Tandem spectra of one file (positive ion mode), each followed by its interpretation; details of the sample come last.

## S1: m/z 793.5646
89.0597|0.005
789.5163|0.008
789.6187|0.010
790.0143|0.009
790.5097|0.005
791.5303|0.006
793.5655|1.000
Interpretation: Tentative composition C40H82NaO13+. This ion alone may not settle the call. Retention 7.6 min.

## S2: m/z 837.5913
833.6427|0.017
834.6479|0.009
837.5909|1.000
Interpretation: Tentative composition C42H86NaO14+. This ion alone may not settle the call. Retention 7.6 min.

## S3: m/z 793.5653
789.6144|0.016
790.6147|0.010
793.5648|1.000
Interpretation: Tentative composition C40H82NaO13+. This ion alone may not settle the call. Retention 7.6 min.

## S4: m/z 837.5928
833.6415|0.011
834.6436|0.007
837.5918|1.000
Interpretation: Tentative composition C42H86NaO14+. This ion alone may not settle the call. Retention 7.6 min.

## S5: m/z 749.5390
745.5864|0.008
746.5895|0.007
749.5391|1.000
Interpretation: Tentative composition C38H78NaO12+. This ion alone may not settle the call. Retention 7.6 min.

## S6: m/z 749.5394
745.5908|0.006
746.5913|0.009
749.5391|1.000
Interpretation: Tentative composition C38H78NaO12+. This ion alone may not settle the call. Retention 7.6 min.

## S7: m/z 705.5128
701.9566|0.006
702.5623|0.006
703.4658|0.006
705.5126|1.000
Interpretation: Tentative composition C36H74NaO11+. This ion alone may not settle the call. Retention 7.7 min.

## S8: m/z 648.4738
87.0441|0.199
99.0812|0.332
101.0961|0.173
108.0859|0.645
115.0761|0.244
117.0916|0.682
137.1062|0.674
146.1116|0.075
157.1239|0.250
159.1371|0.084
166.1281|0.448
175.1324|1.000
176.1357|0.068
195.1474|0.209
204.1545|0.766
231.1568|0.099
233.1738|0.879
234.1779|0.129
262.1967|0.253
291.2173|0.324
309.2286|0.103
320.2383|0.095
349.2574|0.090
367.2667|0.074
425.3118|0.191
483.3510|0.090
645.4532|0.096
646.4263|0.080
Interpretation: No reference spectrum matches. No confident formula. Low-mass fragments fit 117.0916 C6H13O2+, 115.0761 C6H11O2+, 101.0961 C6H13O+, 99.0812 C6H11O+, 87.0441 C4H7O2+. Retention 7.7 min.

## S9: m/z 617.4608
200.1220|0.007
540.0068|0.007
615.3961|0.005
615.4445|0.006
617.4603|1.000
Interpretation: Tentative composition C32H66NaO9+. This ion alone may not settle the call. Retention 7.7 min.

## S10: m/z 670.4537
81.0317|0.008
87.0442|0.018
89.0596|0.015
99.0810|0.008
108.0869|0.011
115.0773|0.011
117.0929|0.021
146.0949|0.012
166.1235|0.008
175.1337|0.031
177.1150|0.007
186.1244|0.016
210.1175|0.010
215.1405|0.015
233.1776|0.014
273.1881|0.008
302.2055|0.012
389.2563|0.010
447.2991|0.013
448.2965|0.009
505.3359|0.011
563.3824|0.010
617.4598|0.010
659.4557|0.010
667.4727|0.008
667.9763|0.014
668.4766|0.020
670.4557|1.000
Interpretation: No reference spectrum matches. No confident formula. Low-mass fragments fit 166.1235 C10H16NO+, 99.0810 C6H11O+, 89.0596 C4H9O2+, 87.0442 C4H7O2+. Possible markers: 89.0596 (polyethylene glycol unit). Retention 7.7 min.

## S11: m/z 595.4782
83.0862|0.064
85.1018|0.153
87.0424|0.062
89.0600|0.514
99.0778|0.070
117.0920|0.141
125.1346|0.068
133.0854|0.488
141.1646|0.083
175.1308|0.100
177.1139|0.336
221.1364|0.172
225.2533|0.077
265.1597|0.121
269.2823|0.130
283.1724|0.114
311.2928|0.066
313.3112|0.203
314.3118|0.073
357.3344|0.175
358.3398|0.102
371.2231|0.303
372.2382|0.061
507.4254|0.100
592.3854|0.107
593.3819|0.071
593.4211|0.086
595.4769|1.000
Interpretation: Tentative composition C32H67O9+. A better scan would help confirm this. Retention 7.7 min.

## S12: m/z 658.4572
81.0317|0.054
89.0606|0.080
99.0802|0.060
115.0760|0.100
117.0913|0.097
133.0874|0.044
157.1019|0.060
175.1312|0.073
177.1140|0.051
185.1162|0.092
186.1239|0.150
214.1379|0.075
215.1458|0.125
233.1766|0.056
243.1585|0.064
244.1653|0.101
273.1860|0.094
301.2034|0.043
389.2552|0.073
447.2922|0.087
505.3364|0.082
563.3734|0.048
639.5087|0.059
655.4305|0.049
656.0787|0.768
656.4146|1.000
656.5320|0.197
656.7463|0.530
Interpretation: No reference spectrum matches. No confident formula. Low-mass fragments fit 157.1019 C12H13+, 117.0913 C6H13O2+, 115.0760 C6H11O2+. Retention 7.7 min.

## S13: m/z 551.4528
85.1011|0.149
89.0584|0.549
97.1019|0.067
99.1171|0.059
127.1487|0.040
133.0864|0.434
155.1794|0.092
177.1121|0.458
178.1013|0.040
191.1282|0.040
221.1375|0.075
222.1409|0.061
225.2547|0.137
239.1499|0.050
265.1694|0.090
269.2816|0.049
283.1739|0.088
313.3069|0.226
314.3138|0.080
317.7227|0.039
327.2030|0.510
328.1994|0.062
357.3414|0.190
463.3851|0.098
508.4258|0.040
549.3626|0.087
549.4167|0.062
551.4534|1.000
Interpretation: Ion formula C30H63O8+; adduct and structure open. A better scan would help confirm this. Retention 7.7 min.

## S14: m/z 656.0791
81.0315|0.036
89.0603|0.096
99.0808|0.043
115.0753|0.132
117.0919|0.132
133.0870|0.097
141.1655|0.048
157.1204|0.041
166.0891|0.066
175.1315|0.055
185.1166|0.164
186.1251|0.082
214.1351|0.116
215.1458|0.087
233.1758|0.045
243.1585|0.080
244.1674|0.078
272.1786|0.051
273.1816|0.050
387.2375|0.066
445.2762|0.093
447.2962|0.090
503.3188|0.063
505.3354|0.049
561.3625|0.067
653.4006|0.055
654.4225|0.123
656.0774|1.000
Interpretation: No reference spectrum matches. No confident formula. Low-mass fragments fit 117.0919 C6H13O2+, 115.0753 C6H11O2+, 99.0808 C6H11O+, 89.0603 C4H9O2+. Possible markers: 89.0603 (polyethylene glycol unit). Retention 7.7 min.

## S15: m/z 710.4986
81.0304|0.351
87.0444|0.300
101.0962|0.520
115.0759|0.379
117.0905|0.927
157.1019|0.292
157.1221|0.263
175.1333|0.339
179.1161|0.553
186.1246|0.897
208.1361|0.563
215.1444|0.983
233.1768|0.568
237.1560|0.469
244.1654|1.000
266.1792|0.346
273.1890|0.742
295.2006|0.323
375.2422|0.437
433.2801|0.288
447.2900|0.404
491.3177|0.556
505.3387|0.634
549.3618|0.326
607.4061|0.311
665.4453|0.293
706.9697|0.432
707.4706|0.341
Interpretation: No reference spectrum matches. No confident formula. Low-mass fragments fit 157.1019 C12H13+, 115.0759 C6H11O2+, 101.0962 C6H13O+, 87.0444 C4H7O2+. Retention 7.8 min.

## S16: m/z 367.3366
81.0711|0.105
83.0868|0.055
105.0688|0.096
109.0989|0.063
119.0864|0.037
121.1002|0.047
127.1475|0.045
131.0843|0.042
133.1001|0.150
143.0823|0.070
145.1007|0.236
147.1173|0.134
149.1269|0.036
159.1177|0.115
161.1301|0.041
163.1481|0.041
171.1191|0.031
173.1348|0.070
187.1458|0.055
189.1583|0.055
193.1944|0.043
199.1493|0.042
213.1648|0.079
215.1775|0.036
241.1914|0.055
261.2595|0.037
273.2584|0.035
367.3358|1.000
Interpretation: Ion formula C27H43+; adduct and structure open. Retention 7.8 min.

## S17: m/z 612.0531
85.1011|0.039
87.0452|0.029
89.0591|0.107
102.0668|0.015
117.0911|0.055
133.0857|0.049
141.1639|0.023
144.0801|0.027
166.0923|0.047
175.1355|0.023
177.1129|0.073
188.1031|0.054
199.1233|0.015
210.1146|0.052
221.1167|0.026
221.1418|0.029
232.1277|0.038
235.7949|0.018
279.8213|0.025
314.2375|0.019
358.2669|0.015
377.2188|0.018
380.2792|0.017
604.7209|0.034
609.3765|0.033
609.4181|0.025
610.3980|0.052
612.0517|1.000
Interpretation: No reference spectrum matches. No confident formula. Low-mass fragments fit 141.1639 C10H21+, 117.0911 C6H13O2+, 89.0591 C4H9O2+, 85.1011 C6H13+. Possible markers: 89.0591 (polyethylene glycol unit). Retention 7.8 min.

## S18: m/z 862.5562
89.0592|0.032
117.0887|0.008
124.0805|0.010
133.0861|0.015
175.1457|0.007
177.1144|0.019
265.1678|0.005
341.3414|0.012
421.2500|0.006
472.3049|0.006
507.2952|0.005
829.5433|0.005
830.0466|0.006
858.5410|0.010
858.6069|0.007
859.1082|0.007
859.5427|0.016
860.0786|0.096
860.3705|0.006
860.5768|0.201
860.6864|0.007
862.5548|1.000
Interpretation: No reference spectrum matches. No confident formula. Low-mass fragments fit 133.0861 C6H13O3+, 89.0592 C4H9O2+. Possible markers: 89.0592 (polyethylene glycol unit). Retention 7.8 min.

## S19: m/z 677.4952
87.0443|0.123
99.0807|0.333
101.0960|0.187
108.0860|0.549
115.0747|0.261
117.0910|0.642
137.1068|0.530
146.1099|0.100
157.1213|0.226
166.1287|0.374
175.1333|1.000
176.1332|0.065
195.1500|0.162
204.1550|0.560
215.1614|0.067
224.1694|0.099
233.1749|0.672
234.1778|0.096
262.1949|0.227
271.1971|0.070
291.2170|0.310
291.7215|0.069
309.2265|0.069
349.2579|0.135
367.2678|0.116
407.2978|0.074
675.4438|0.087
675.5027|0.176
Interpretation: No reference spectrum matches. No confident formula. Low-mass fragments fit 137.1068 C8H13N2+, 117.0910 C6H13O2+, 101.0960 C6H13O+, 99.0807 C6H11O+, 87.0443 C4H7O2+. Retention 7.8 min.
